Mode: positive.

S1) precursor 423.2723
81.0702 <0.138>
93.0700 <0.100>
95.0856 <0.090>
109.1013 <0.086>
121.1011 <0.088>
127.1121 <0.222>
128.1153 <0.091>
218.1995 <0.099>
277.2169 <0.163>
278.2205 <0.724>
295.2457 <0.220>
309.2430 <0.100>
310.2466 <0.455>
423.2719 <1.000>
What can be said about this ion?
Ion formula C22H40NaO6+; adduct and structure open. Another ion of the same compound would help confirm this. RT 11.1 min.

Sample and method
Source given for the study: environmental samples
Instrument: Q Exactive
Method: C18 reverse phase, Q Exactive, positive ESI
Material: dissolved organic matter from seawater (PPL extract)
Extract: solid phase extraction (PPL), methanol
Study: Lab ETNP 2017 and 2018
